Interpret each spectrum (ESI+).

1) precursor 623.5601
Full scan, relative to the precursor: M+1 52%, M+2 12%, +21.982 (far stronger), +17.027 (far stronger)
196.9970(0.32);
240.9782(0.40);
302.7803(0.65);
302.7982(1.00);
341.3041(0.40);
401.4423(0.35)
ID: Ion formula probably C39H75O5+. Some main peaks are unassigned, so the spectrum may be mixed. Retention 16.6 min. Collision energy 30.

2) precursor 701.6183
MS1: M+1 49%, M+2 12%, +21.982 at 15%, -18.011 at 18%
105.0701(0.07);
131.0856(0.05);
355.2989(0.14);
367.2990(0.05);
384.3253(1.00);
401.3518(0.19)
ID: Ion formula probably C44H81N2O4+. Class: Fatty Acyls. Retention 16.6 min. Collision energy 30.
Chance of each structure for C44H80N2O4 [M+H]+: CCCCCCC(O)CCCCCCCCCCC(=O)NCc1cccc(CNC(=O)CCCCCCCCCCC(O)CCCCCC)c1 (0.50) | other (0.50)

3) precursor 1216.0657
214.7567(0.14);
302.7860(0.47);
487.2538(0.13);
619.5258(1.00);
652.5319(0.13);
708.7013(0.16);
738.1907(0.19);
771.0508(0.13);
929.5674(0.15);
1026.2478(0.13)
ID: Ion formula probably C74H144NaO10+. This ion alone may not settle the call. Some main peaks are unassigned, so the spectrum may be mixed. Retention 16.5 min. Collision energy 30.

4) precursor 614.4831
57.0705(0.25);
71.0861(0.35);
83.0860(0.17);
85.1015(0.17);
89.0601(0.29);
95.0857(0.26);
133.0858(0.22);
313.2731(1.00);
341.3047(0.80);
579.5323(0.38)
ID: Ion formula probably C31H68NO10+. The call may need more than this one scan. The spectrum may be mixed. Retention 16.5 min. Collision energy 30.

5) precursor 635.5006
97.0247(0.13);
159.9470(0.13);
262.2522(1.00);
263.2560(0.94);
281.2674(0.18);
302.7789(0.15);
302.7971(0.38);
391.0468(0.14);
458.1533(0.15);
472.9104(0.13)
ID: Ion formula probably C37H72KO5+. This ion alone may not settle the call. Some main peaks are unassigned, so the spectrum may be mixed. The spectrum may be mixed. Retention 16.5 min. Collision energy 30.

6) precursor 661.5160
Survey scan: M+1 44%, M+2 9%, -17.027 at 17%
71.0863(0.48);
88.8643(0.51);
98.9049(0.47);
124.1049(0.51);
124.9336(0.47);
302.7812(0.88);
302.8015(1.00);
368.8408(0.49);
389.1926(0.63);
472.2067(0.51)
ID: Ion formula C39H74KO5+; adduct and structure open. This ion alone may not settle the call. Some main peaks are unassigned, so the spectrum may be mixed. Retention 16.6 min. Collision energy 30.

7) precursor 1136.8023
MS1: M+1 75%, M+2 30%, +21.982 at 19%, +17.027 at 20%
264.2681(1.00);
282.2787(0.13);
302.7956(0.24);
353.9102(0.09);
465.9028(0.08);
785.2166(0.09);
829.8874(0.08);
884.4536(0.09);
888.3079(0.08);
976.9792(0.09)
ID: Ion formula probably C60H114NO18+. Retention 16.6 min. Collision energy 30.

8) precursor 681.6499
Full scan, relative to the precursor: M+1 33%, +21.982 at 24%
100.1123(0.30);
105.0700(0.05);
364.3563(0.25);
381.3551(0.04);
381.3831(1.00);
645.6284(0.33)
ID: Peaks explained: 105.0700 C8H9+, 100.1123 C6H14N+. Ion formula C42H85N2O4+; adduct and structure open. Retention 16.6 min. Collision energy 30.

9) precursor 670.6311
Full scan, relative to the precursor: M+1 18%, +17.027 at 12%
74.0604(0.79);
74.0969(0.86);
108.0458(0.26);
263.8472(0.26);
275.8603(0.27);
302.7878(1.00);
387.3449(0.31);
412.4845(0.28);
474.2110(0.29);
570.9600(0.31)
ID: Formula: undetermined. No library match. Retention 16.5 min. Collision energy 30.

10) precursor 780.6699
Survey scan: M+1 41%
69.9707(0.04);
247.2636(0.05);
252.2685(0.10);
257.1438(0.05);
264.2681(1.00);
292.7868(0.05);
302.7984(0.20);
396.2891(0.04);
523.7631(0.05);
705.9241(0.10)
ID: Ion formula probably C47H90NO7+. Retention 16.5 min. Collision energy 30.

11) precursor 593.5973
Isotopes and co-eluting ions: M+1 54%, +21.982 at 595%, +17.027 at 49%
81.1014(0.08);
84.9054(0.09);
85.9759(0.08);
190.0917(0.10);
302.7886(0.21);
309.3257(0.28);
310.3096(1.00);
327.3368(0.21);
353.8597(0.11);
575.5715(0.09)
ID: Ion formula probably C38H77N2O2+. This scan alone may not settle the call. Retention 16.6 min. Collision energy 30.

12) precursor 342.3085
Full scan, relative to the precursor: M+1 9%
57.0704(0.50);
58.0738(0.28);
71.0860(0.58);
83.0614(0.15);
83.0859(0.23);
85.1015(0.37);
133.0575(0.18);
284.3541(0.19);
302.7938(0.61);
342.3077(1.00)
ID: Formula: undetermined. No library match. Retention 16.5 min. Collision energy 30.

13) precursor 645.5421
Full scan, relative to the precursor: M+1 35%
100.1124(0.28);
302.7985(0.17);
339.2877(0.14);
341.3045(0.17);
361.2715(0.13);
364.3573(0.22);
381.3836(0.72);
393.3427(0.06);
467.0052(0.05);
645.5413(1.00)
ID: Ion formula C39H74NaO5+; adduct and structure open. This ion alone may not settle the call. Retention 16.6 min. Collision energy 30.

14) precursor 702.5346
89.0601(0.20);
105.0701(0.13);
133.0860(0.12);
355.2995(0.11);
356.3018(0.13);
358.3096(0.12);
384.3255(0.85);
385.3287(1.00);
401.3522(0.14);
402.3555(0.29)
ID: Formula: undetermined. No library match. The spectrum may be mixed. Retention 16.5 min. Collision energy 30.

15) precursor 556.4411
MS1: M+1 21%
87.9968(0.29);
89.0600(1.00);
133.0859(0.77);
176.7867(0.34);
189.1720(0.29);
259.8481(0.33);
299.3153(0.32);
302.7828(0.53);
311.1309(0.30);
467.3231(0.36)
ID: Ion formula probably C28H62NO9+. Some main peaks are unassigned, so the spectrum may be mixed. Retention 16.5 min. Collision energy 30.

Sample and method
Acquired on: Thermo Q Exactive HF-X Orbitrap
Sample metadata: run type: pooled QC; method: data-dependent MS2, positive mode; material: Hep3B Cells; chromatography: Reversed phase; Thermo Accucore C30 (150 x 2.1mm,2.6um)
Project: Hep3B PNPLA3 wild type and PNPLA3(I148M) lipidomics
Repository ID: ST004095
